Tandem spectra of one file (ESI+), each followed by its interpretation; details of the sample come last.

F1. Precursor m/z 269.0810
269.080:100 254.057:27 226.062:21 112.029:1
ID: Ion C16H13O4+, likely [M+H]+ of C16H12O4; structure open. (p = 0.83). RT = 708 s.
Assigned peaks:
- 269.080 precursor
- 254.057 C15H10O4+•
- 226.062 C14H10O3+•
Possible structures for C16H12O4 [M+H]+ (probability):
- Tectochrysin, COc1cc(O)c2c(=O)cc(-c3ccccc3)oc2c1: 0.27
- not listed: 0.73

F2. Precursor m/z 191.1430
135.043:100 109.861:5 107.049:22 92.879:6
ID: The ion is C13H19O+. A better scan would help confirm this. Some main peaks are unassigned, so the spectrum may be mixed. RT = 708 s

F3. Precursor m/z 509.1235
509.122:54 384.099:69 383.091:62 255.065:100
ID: Ion formula probably C30H21O8+. This ion alone may not settle the call. (p = 0.73). RT = 709 s.
Assigned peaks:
- 509.122 precursor
- 384.099 C24H16O5+•
- 383.091 C24H15O5+
- 255.065 C15H11O4+

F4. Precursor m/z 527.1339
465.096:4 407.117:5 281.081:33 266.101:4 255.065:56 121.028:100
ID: Ion formula probably C30H23O9+. (p = 0.74). RT = 710 s.
Assigned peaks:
- 465.096 C28H17O7+ loss of C2H6O2
- 281.081 C17H13O4+
- 255.065 C15H11O4+
- 121.028 C7H5O2+

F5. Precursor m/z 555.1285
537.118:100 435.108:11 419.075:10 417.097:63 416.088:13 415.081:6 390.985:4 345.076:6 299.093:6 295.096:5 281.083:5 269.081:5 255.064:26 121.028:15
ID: Ion formula probably C31H23O10+. A better scan would help confirm this. RT = 711 s

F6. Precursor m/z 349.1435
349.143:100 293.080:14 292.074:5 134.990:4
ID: Ion formula probably C22H21O4+. (p = 0.80). RT = 712 s.
Assigned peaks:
- 349.143 precursor
- 293.080 C18H13O4+ loss of C4H8
Possible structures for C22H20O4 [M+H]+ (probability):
- COc1cccc2cc(-c3cc(=O)oc4ccc(C(C)(C)C)cc34)oc12: 0.07
- CC(C)=CCc1c(O)ccc2c1OC1c3cc4ccoc4cc3OCC21: 0.04
- not listed: 0.89

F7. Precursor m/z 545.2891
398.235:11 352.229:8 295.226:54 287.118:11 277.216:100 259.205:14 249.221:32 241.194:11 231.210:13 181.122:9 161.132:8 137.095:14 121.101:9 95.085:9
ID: Ion formula probably C26H45N2O8S+. (p = 0.56). RT = 715 s.
Assigned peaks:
- 398.235 C21H36NO4S+
- 352.229 C20H34NO2S+
- 295.226 C18H31O3+
- 287.118 C13H21NO4S+•
- 277.216 C18H29O2+
- 259.205 C18H27O+
- 249.221 C17H29O+
- 241.194 C18H25+
- 231.210 C17H27+
- 181.122 C11H17O2+
- 161.132 C12H17+
- 137.095 C9H13O+
- 121.101 C9H13+
- 95.085 C7H11+

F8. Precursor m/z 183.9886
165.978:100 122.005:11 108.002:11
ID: Tentatively 2-hydroxysulfanyl-1,3-benzothiazole, OSc1nc2ccccc2s1 (C7H5NOS2, [M+H]+). (p = 0.58). RT = 726 s.
Assigned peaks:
- 165.978 C7H4NS2+ loss of H2O
- 122.005 C6H4NS+ loss of CH2OS
- 108.002 C6H4S+•
Possible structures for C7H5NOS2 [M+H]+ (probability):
- 2-hydroxysulfanyl-1,3-benzothiazole, OSc1nc2ccccc2s1: 0.58
- not listed: 0.42

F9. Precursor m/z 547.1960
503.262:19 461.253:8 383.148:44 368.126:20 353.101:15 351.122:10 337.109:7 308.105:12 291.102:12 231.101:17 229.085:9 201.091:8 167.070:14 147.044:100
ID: Ion formula probably C31H31O9+. (p = 0.74). RT = 727 s.
Assigned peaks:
- 383.148 C22H23O6+
- 353.101 C20H17O6+
- 231.101 C14H15O3+
- 229.085 C14H13O3+
- 201.091 C13H13O2+
- 167.070 C9H11O3+
- 147.044 C9H7O2+

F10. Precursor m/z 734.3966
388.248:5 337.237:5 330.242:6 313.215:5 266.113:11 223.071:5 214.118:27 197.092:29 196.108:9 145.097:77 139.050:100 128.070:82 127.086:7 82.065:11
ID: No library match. No formula scored well. Low-mass fragments fit 145.097 C6H13N2O2+, 139.050 C6H7N2O2+, 128.070 C6H10NO2+, 127.086 C6H11N2O+, 82.065 C5H8N+. RT = 730 s

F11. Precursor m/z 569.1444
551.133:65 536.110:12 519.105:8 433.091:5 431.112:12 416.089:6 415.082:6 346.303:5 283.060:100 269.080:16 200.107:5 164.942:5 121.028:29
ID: Ion C32H25O10+, likely [M+H]+ of C32H24O10; structure open. (p = 0.79). RT = 733 s.
Assigned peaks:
- 519.105 C31H19O8+ loss of CH6O2
- 433.091 C24H17O8+
- 283.060 C16H11O5+
- 269.080 C16H13O4+
- 121.028 C7H5O2+

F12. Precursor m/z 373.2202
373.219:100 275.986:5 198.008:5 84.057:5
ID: Ion formula probably C17H34NaO7+. A better scan would help confirm this. RT = 738 s

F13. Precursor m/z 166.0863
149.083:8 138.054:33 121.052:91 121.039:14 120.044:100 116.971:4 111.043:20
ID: Tentatively (NE)-N-[(4-ethoxyphenyl)methylidene]hydroxylamine, CCOc1ccc(C=NO)cc1 (C9H11NO2, [M+H]+). (p = 0.68). RT = 739 s.
Assigned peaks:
- 138.054 C7H8NO2+ loss of C2H4
- 121.052 C7H7NO+•
- 120.044 C7H6NO+ loss of C2H6O
- 111.043 C6H7O2+ loss of C3H5N
Possible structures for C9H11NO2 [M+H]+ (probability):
- (NE)-N-[(4-ethoxyphenyl)methylidene]hydroxylamine, CCOc1ccc(C=NO)cc1: 0.68
- 4-(1-oxidoazetidin-1-ium-1-yl)phenol, [O-][N+]1(c2ccc(O)cc2)CCC1: 0.05
- not listed: 0.27

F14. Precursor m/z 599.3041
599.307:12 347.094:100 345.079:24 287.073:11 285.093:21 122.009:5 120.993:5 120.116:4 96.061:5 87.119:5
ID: Ion C28H48NaO12+, likely [M+Na]+ of C28H48O12; structure open. RT = 740 s

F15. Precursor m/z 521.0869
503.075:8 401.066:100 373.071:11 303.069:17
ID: Ion formula probably C30H17O9+. RT = 742 s

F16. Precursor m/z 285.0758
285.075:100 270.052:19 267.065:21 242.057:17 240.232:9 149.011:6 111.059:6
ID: Ion C16H13O5+, likely [M+H]+ of C16H12O5; structure open. RT = 745 s

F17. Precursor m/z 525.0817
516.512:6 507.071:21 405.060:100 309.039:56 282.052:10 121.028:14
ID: Ion C29H17O10+, likely [M+H]+ of C29H16O10; structure open. RT = 748 s

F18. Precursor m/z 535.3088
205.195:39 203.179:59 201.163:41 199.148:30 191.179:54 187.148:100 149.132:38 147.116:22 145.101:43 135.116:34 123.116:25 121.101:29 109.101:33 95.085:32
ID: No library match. Formula candidates: C30H47O6S+ 0.53. Top candidate: [M+H]+ of C30H46O6S. Assuming C30H47O6S+: peaks explained: 205.195 C15H25+, 203.179 C15H23+, 201.163 C15H21+, 199.148 C15H19+, 191.179 C14H23+, 187.148 C14H19+, 149.132 C11H17+, 147.116 C11H15+, 145.101 C11H13+, 135.116 C10H15+, 123.116 C9H15+, 121.101 C9H13+, 109.101 C8H13+, 95.085 C7H11+. RT = 748 s

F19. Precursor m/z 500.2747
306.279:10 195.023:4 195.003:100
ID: Ion C23H44NNaO7P+, likely [M+Na]+ of C23H44NO7P; structure open. Class: Glycerophospholipids. (p = 0.98). RT = 749 s.
Assigned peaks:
- 195.003 C3H9NaO6P+
Possible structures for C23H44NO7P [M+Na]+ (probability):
- GP-NAE 18:2, CCCCCC=CCC=CCCCCCCCC(=O)NCCOP(=O)(O)OCC(O)CO: 0.24
- not listed: 0.76

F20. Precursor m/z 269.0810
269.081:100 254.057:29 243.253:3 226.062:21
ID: Ion C16H13O4+, likely [M+H]+ of C16H12O4; structure open. (p = 0.80). RT = 750 s.
Assigned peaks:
- 269.081 precursor
- 254.057 C15H10O4+•
- 226.062 C14H10O3+•
Possible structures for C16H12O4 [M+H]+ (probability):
- Tectochrysin, COc1cc(O)c2c(=O)cc(-c3ccccc3)oc2c1: 0.27
- not listed: 0.73

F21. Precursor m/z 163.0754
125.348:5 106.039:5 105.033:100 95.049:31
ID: The ion is C10H11O2+. (p = 0.99). RT = 752 s.
Assigned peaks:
- 105.033 C7H5O+ loss of C3H6O
- 95.049 C6H7O+ loss of C4H4O
Possible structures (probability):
- Benzoylacetone, CC(=O)CC(=O)c1ccccc1 as [M+H]+: 0.30
- 2-hydroxypropyl benzoate, CC(O)COC(=O)c1ccccc1 as [M+H-H2O]+: 0.05
- Allyl benzoate, C=CCOC(=O)c1ccccc1 as [M+H]+: 0.04
- not listed: 0.61

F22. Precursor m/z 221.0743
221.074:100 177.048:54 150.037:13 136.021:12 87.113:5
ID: Tentatively 2-(4-Morpholinyl)benzothiazole, c1ccc2sc(N3CCOCC3)nc2c1 (C11H12N2OS, [M+H]+). Class: Benzothiazoles. (p = 0.53). RT = 755 s.
Assigned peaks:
- 221.074 precursor
- 177.048 C9H9N2S+ loss of C2H4O
- 150.037 C8H8NS+ loss of C3H5NO
- 136.021 C7H6NS+ loss of C4H7NO
Possible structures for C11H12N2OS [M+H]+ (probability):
- 2-(4-Morpholinyl)benzothiazole, c1ccc2sc(N3CCOCC3)nc2c1: 0.53
- not listed: 0.47

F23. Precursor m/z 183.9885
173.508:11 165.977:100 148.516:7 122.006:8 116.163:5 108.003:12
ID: Tentatively 2-hydroxysulfanyl-1,3-benzothiazole, OSc1nc2ccccc2s1 (C7H5NOS2, [M+H]+). (p = 0.58). RT = 755 s.
Assigned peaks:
- 165.977 C7H4NS2+ loss of H2O
- 122.006 C6H4NS+ loss of CH2OS
- 108.003 C6H4S+•
Possible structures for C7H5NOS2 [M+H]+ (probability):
- 2-hydroxysulfanyl-1,3-benzothiazole, OSc1nc2ccccc2s1: 0.58
- not listed: 0.42

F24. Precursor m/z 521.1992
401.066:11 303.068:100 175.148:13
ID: Ion C24H34NaO11+, likely [M+Na]+ of C24H34O11; structure open. This ion alone may not settle the call. (p = 0.82). RT = 756 s.
Assigned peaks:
- 303.068 C10H16NaO9+
- 175.148 C13H19+

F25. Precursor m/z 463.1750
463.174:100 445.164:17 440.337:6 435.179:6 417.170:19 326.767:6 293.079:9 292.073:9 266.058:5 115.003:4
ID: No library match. Formula candidates: C22H32NaO7S+ 0.19. Neutral losses: CO to 435.179. RT = 758 s

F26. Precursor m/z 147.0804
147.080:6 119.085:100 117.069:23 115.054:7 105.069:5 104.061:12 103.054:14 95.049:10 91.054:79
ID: Tentatively 2,4,6-trimethylbenzoic acid, Cc1cc(C)c(C(=O)O)c(C)c1 (C10H12O2, [M+H-H2O]+). Class: Benzene and substituted derivatives. (p = 0.53). RT = 758 s.
Assigned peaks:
- 147.080 precursor
- 119.085 C9H11+ loss of CO
- 117.069 C9H9+ loss of CH2O
- 115.054 C9H7+ loss of CH4O
- 105.069 C8H9+ loss of C2H2O
- 104.061 C8H8+•
- 103.054 C8H7+ loss of C2H4O
- 95.049 C6H7O+ loss of C4H4
- 91.054 C7H7+ loss of C3H4O
Possible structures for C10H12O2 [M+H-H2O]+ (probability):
- 2,4,6-trimethylbenzoic acid, Cc1cc(C)c(C(=O)O)c(C)c1: 0.53
- not listed: 0.47

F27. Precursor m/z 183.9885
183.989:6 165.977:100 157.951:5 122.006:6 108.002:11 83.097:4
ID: Tentatively 2-hydroxysulfanyl-1,3-benzothiazole, OSc1nc2ccccc2s1 (C7H5NOS2, [M+H]+). (p = 0.56). RT = 759 s.
Assigned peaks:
- 183.989 precursor
- 165.977 C7H4NS2+ loss of H2O
- 122.006 C6H4NS+ loss of CH2OS
- 108.002 C6H4S+•
Possible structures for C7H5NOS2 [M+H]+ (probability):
- 2-hydroxysulfanyl-1,3-benzothiazole, OSc1nc2ccccc2s1: 0.56
- not listed: 0.44

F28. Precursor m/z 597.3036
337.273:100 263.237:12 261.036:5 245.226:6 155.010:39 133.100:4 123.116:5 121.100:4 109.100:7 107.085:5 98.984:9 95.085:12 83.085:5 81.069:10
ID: The ion is C27H50O12P+. RT = 763 s

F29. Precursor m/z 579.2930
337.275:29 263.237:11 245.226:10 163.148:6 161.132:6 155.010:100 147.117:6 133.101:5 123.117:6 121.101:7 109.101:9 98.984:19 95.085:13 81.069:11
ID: Ion formula probably C27H48O11P+. Class: Glycerophospholipids. (p = 0.81). RT = 763 s.
Assigned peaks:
- 245.226 C18H29+
- 163.148 C12H19+
- 161.132 C12H17+
- 155.010 C3H8O5P+
- 147.117 C11H15+
- 133.101 C10H13+
- 123.117 C9H15+
- 121.101 C9H13+
- 109.101 C8H13+
- 98.984 H4O4P+
- 95.085 C7H11+
- 81.069 C6H9+

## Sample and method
Organism: Sorghum bicolor
Instrument: Orbitrap Fusion
Study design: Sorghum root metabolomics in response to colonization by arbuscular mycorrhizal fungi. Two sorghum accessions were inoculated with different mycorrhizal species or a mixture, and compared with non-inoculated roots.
Material: root
Method: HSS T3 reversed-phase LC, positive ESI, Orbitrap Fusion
Strain: accession PI56
Data set: Sorghum Root Metabolomics
Accession: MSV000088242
